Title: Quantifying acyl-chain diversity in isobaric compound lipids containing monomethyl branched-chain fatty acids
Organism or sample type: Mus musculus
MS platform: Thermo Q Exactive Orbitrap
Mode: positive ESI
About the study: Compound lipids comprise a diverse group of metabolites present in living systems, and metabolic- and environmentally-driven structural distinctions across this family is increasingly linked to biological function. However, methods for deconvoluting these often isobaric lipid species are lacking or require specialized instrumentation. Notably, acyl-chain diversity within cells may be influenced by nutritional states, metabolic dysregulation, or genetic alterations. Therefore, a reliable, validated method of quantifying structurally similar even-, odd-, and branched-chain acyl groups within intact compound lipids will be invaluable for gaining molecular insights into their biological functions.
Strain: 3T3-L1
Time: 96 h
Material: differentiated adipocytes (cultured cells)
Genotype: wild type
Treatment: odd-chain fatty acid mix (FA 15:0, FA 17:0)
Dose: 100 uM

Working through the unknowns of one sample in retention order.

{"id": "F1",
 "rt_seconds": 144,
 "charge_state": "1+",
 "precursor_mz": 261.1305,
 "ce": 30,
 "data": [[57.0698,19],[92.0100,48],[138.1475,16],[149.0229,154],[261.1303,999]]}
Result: The ion is C10H22NaO6+. Another ion of the same compound would help confirm this.

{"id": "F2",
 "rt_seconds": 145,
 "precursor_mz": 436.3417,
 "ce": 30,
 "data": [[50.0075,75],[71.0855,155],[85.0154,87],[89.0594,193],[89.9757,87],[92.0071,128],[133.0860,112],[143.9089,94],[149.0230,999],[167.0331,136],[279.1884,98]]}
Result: Fragment formulas: 149.0230 C8H5O3+, 71.0855 C5H11+. C26H46NO4+; most likely C26H42O4 as [M+NH4]+. No structure assigned. Likely class: Benzene and substituted derivatives. (p = 0.88).
Chance of each structure for C26H42O4 [M+NH4]+: Dinonyl phthalate, CCCCCCCCCOC(=O)c1ccccc1C(=O)OCCCCCCCCC 0.11 | Octyl decyl phthalate, CCCCCCCCCCOC(=O)c1ccccc1C(=O)OCCCCCCCC 0.05 | 1-O-heptyl 2-O-undecyl benzene-1,2-dicarboxylate, CCCCCCCCCCCOC(=O)c1ccccc1C(=O)OCCCCCCC 0.04 | bis(2-ethylheptyl) benzene-1,2-dicarboxylate, CCCCCC(CC)COC(=O)c1ccccc1C(=O)OCC(CC)CCCCC 0.03 | something else 0.77

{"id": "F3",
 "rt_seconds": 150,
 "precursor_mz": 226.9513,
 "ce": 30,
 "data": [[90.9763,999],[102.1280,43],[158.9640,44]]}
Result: Probably not a sample metabolite as such: salt cluster ion, C3HO4F3Na3+. (p = 0.97)

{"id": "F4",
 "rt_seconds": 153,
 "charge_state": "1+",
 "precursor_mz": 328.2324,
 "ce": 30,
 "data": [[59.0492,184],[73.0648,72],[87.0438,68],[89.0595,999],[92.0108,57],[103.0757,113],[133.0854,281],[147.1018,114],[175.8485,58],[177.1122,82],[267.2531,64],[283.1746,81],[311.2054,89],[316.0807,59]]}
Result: Assigned ions: 147.1018 C7H15O3+, 133.0854 C6H13O3+, 89.0595 C4H9O2+, 59.0492 C3H7O+. Tentatively COCCOCCOCCOCCOCCOCCOC (C14H30O7, [M+NH4]+). Likely class: Organooxygen compounds. (p = 0.58).
Chance of each structure for C14H30O7 [M+NH4]+: COCCOCCOCCOCCOCCOCCOC 0.58 | something else 0.42

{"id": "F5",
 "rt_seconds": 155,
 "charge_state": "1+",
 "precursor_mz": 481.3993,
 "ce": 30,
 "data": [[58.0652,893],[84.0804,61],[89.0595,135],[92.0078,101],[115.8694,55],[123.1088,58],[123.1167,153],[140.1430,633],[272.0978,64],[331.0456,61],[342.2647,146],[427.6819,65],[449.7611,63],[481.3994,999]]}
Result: Peaks explained: 140.1430 C9H18N+, 123.1167 C9H15+, 84.0804 C5H10N+, 58.0652 C3H8N+. Likely Bis(2,2,6,6-tetramethyl-4-piperidyl)sebacate, CC1(C)CC(OC(=O)CCCCCCCCC(=O)OC2CC(C)(C)NC(C)(C)C2)CC(C)(C)N1 (C28H52N2O4, [M+H]+). Likely class: Fatty Acyls. (p = 0.77).
Chance of each structure for C28H52N2O4 [M+H]+: Bis(2,2,6,6-tetramethyl-4-piperidyl)sebacate, CC1(C)CC(OC(=O)CCCCCCCCC(=O)OC2CC(C)(C)NC(C)(C)C2)CC(C)(C)N1 0.77 | something else 0.23

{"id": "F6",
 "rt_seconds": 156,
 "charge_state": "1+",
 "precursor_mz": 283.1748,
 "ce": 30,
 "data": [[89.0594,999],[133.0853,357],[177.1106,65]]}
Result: Peaks explained: 133.0853 C6H13O3+, 89.0594 C4H9O2+. Likely Hexaethylene glycol, OCCOCCOCCOCCOCCOCCO (C12H26O7, [M+H]+). (p = 0.83).
Chance of each structure for C12H26O7 [M+H]+: Hexaethylene glycol, OCCOCCOCCOCCOCCOCCO 0.83 | something else 0.17

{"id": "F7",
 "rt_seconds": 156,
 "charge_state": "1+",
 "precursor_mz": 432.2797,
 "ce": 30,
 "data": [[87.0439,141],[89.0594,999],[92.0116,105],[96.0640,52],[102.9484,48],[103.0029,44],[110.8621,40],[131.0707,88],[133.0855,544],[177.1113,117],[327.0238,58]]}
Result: Peaks explained: 133.0855 C6H13O3+, 89.0594 C4H9O2+. Likely Nonaethylene glycol, OCCOCCOCCOCCOCCOCCOCCOCCOCCO (C18H38O10, [M+NH4]+). Likely class: Organooxygen compounds. (p = 0.85).
Chance of each structure for C18H38O10 [M+NH4]+: Nonaethylene glycol, OCCOCCOCCOCCOCCOCCOCCOCCOCCO 0.85 | something else 0.15

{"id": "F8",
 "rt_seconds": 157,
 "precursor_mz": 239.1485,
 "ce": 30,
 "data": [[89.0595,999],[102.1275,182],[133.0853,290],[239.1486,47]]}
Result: Main product ions: 133.0853 C6H13O3+, 89.0595 C4H9O2+. Likely pentaethylene glycol, OCCOCCOCCOCCOCCO (C10H22O6, [M+H]+). Likely class: Organooxygen compounds. (p = 0.89).
Chance of each structure for C10H22O6 [M+H]+: pentaethylene glycol, OCCOCCOCCOCCOCCO 0.89 | something else 0.11

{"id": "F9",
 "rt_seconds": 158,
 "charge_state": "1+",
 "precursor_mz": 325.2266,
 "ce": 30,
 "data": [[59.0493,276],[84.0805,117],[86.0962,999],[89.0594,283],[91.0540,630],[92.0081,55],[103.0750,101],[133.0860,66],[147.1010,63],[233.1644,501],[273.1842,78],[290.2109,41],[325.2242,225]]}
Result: Fragments: 233.1644 C14H21N2O+, 91.0540 C7H7+, 86.0962 C5H12N+, 84.0805 C5H10N+, 59.0493 C3H7O+. Likely Denatonium, CC[N+](CC)(CC(=O)Nc1c(C)cccc1C)Cc1ccccc1 (C21H29N2O, [M]+). Likely class: Carboxylic acids and derivatives. (p = 0.85).
Chance of each structure for C21H29N2O [M]+: Denatonium, CC[N+](CC)(CC(=O)Nc1c(C)cccc1C)Cc1ccccc1 0.85 | something else 0.15

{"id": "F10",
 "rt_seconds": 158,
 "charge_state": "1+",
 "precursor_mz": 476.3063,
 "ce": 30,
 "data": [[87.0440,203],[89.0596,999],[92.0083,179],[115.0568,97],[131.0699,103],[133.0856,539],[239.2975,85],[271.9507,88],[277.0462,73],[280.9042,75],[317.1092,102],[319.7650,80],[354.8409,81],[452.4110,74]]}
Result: Fragments: 133.0856 C6H13O3+, 131.0699 C6H11O3+, 89.0596 C4H9O2+, 87.0440 C4H7O2+. Likely decaethylene glycol, OCCOCCOCCOCCOCCOCCOCCOCCOCCOCCO (C20H42O11, [M+NH4]+). Likely class: Organooxygen compounds. (p = 0.77).
Chance of each structure for C20H42O11 [M+NH4]+: decaethylene glycol, OCCOCCOCCOCCOCCOCCOCCOCCOCCOCCO 0.77 | COC(COCCOCCOCCOCCOCCOCCOCCOCCO)OC 0.05 | something else 0.18

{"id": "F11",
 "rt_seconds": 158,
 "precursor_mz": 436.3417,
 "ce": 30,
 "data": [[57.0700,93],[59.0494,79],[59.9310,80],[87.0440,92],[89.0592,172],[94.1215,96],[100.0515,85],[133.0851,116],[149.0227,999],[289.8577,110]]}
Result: Fragment formulas: 149.0227 C8H5O3+, 87.0440 C4H7O2+, 59.0494 C3H7O+, 57.0700 C4H9+. Best ion formula, uncertain: C26H46NO4+. Likely class: Benzene and substituted derivatives. (p = 0.86).
Chance of each structure for C26H42O4 [M+NH4]+: Dinonyl phthalate, CCCCCCCCCOC(=O)c1ccccc1C(=O)OCCCCCCCCC 0.12 | bis(2-ethylheptyl) benzene-1,2-dicarboxylate, CCCCCC(CC)COC(=O)c1ccccc1C(=O)OCC(CC)CCCCC 0.05 | Octyl decyl phthalate, CCCCCCCCCCOC(=O)c1ccccc1C(=O)OCCCCCCCC 0.05 | 2-(5-ethyl-14-methylpentadecan-7-yl)oxycarbonylbenzoic acid, CCCCC(CC)CC(CCCCCCC(C)C)OC(=O)c1ccccc1C(=O)O 0.03 | something else 0.75

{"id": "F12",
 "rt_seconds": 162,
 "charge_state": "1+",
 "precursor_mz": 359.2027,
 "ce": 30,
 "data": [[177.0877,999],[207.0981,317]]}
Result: The ion is C14H27N6O5+. Likely class: Organonitrogen compounds. (p = 0.97).
Chance of each structure for C14H28N6O6 [M+H-H2O]+: COCN(CO)c1nc(N(COC)COC)nc(N(COC)COC)n1 0.30 | something else 0.70

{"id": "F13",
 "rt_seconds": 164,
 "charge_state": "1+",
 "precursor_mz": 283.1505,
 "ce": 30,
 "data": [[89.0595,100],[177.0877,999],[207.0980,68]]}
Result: Fragments with one fitting formula: 89.0595 C4H9O2+.

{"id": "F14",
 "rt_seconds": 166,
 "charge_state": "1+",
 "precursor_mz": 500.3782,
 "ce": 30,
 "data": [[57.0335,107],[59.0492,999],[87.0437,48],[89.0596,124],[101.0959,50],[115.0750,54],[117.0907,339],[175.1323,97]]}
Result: Peaks explained: 175.1323 C9H19O3+, 117.0907 C6H13O2+, 115.0750 C6H11O2+, 89.0596 C4H9O2+, 59.0492 C3H7O+, 57.0335 C3H5O+. Likely PPG (8), CC(O)COC(C)COC(C)COC(C)COC(C)COC(C)COC(C)COC(C)CO (C24H50O9, [M+NH4]+). Likely class: Organooxygen compounds. (p = 0.71).
Chance of each structure for C24H50O9 [M+NH4]+: PPG (8), CC(O)COC(C)COC(C)COC(C)COC(C)COC(C)COC(C)COC(C)CO 0.71 | CC(O)COC(C)COC(C)COC(C)COCC(C)OCC(C)OCC(C)OCC(C)O 0.06 | something else 0.23

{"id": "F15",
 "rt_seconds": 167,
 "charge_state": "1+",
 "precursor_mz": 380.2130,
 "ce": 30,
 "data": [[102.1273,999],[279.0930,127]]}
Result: Fragments with one fitting formula: 102.1273 C6H16N+. Ranked ion formulas (unconfirmed): C23H27FN3O+ (94% of fragment height).

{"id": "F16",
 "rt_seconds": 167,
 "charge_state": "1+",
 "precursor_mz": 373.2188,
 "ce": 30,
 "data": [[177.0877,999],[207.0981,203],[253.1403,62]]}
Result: Fragment formulas: 253.1403 C10H17N6O2+, 177.0877 C7H9N6+. Best ion formula, uncertain: C15H29N6O5+. (p = 0.59).
Chance of each structure for C15H30N6O6 [M+H-H2O]+: Hexa(methoxymethyl)melamine, COCN(COC)c1nc(N(COC)COC)nc(N(COC)COC)n1 0.26 | something else 0.74

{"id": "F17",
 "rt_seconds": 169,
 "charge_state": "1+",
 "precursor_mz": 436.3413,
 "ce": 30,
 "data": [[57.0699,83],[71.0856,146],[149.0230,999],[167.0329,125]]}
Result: Main product ions: 149.0230 C8H5O3+, 71.0856 C5H11+. C26H46NO4+; most likely C26H42O4 as [M+NH4]+. No structure assigned. Likely class: Benzene and substituted derivatives. (p = 0.93).
Chance of each structure for C26H42O4 [M+NH4]+: Dinonyl phthalate, CCCCCCCCCOC(=O)c1ccccc1C(=O)OCCCCCCCCC 0.11 | Octyl decyl phthalate, CCCCCCCCCCOC(=O)c1ccccc1C(=O)OCCCCCCCC 0.05 | 1-O-heptyl 2-O-undecyl benzene-1,2-dicarboxylate, CCCCCCCCCCCOC(=O)c1ccccc1C(=O)OCCCCCCC 0.04 | bis(2-ethylheptyl) benzene-1,2-dicarboxylate, CCCCCC(CC)COC(=O)c1ccccc1C(=O)OCC(CC)CCCCC 0.03 | something else 0.77

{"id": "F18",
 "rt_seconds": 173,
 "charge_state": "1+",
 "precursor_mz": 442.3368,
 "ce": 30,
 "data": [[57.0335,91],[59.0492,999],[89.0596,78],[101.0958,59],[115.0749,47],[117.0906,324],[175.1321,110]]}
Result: Main product ions: 117.0906 C6H13O2+, 59.0492 C3H7O+. Likely PPG (7), CC(O)COC(C)COC(C)COC(C)COC(C)COC(C)COC(C)CO (C21H44O8, [M+NH4]+). Likely class: Organooxygen compounds. (p = 0.85).
Chance of each structure for C21H44O8 [M+NH4]+: PPG (7), CC(O)COC(C)COC(C)COC(C)COC(C)COC(C)COC(C)CO 0.85 | CC(O)COCC(C)OCC(C)OCC(C)OCC(C)OCC(C)OCC(C)O 0.03 | something else 0.12

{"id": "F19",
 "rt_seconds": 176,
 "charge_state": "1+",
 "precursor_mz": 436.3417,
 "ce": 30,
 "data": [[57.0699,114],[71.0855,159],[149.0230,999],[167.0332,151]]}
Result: Peaks explained: 167.0332 C8H7O4+, 149.0230 C8H5O3+, 71.0855 C5H11+, 57.0699 C4H9+. C26H46NO4+; most likely C26H42O4 as [M+NH4]+. No structure assigned. (p = 0.92).
Chance of each structure for C26H42O4 [M+NH4]+: Dinonyl phthalate, CCCCCCCCCOC(=O)c1ccccc1C(=O)OCCCCCCCCC 0.11 | Octyl decyl phthalate, CCCCCCCCCCOC(=O)c1ccccc1C(=O)OCCCCCCCC 0.05 | 1-O-heptyl 2-O-undecyl benzene-1,2-dicarboxylate, CCCCCCCCCCCOC(=O)c1ccccc1C(=O)OCCCCCCC 0.04 | bis(2-ethylheptyl) benzene-1,2-dicarboxylate, CCCCCC(CC)COC(=O)c1ccccc1C(=O)OCC(CC)CCCCC 0.03 | something else 0.77

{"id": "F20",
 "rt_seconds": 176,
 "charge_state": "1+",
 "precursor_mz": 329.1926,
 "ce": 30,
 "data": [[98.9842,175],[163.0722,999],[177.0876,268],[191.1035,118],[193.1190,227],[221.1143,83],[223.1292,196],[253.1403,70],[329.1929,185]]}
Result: Ranked ion formulas (unconfirmed): C15H30NaO6+ (68% of fragment height).

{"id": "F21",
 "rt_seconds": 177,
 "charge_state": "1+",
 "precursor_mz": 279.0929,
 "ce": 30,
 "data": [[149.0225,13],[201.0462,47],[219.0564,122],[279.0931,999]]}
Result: Losses from the precursor: C6H6 to 201.0462. Best ion formula, uncertain: C18H16OP+.

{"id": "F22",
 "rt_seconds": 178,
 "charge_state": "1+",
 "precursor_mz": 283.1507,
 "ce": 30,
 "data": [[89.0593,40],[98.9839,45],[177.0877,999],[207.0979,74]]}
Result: No annotation.

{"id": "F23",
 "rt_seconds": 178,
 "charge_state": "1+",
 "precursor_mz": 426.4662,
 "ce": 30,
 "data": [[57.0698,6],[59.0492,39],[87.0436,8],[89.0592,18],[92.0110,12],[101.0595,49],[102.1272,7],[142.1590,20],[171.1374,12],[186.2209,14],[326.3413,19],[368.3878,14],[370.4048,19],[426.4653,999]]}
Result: Peaks explained: 142.1590 C9H20N+, 59.0492 C3H7O+. C28H60NO+; most likely C28H60NO as [M]+. No structure assigned.

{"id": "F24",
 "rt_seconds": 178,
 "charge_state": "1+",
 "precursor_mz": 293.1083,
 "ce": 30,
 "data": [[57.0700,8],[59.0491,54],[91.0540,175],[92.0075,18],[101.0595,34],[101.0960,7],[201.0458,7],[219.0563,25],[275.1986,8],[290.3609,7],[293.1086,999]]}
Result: Likely Benzyldiphenylphosphine oxide, O=P(Cc1ccccc1)(c1ccccc1)c1ccccc1 (C19H17OP, [M+H]+).

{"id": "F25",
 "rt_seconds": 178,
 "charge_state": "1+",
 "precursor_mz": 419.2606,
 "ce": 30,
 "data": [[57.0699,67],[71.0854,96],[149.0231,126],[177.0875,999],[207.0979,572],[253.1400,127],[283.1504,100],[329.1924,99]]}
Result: Fragment formulas: 329.1924 C13H25N6O4+, 149.0231 C8H5O3+, 71.0854 C5H11+, 57.0699 C4H9+. Tentatively COCCN(COC)c1nc(N(CCOC)COC)nc(N(COC)COC)n1 or a related isomer (C17H34N6O6, [M+H]+). (p = 0.51).
Chance of each structure for C17H34N6O6 [M+H]+: COCCN(COC)c1nc(N(CCOC)COC)nc(N(COC)COC)n1 0.41 | something else 0.59

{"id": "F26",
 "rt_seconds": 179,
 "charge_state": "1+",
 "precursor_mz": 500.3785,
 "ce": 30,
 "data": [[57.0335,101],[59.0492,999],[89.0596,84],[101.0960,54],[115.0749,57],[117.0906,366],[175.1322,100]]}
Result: Fragments: 117.0906 C6H13O2+, 59.0492 C3H7O+, 57.0335 C3H5O+. Likely PPG (8), CC(O)COC(C)COC(C)COC(C)COC(C)COC(C)COC(C)COC(C)CO (C24H50O9, [M+NH4]+). (p = 0.72).
Chance of each structure for C24H50O9 [M+NH4]+: PPG (8), CC(O)COC(C)COC(C)COC(C)COC(C)COC(C)COC(C)COC(C)CO 0.72 | CC(O)COC(C)COC(C)COC(C)COCC(C)OCC(C)OCC(C)OCC(C)O 0.06 | something else 0.22

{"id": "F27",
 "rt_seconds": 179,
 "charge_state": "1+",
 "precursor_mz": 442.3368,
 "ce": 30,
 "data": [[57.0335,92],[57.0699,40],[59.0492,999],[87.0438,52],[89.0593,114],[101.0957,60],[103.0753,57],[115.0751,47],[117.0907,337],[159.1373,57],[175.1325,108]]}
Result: Fragment formulas: 117.0907 C6H13O2+, 89.0593 C4H9O2+, 59.0492 C3H7O+. Likely PPG (7), CC(O)COC(C)COC(C)COC(C)COC(C)COC(C)COC(C)CO (C21H44O8, [M+NH4]+). Likely class: Organooxygen compounds. (p = 0.83).
Chance of each structure for C21H44O8 [M+NH4]+: PPG (7), CC(O)COC(C)COC(C)COC(C)COC(C)COC(C)COC(C)CO 0.83 | CC(O)COCC(C)OCC(C)OCC(C)OCC(C)OCC(C)OCC(C)O 0.03 | something else 0.14

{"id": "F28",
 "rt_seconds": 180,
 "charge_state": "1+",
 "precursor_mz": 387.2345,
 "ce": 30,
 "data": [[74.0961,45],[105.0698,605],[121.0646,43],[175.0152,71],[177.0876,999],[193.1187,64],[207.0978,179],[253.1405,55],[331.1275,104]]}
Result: Best ion formula, uncertain: C16H31N6O5+. Another ion of the same compound would help confirm this. (p = 0.86)

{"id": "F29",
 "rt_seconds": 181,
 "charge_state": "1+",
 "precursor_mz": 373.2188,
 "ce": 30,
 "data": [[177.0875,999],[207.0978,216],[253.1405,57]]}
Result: Fragment formulas: 253.1405 C10H17N6O2+, 207.0978 C7H15N2O5+. Best ion formula, uncertain: C15H29N6O5+. (p = 0.59).
Chance of each structure for C15H30N6O6 [M+H-H2O]+: Hexa(methoxymethyl)melamine, COCN(COC)c1nc(N(COC)COC)nc(N(COC)COC)n1 0.26 | something else 0.74
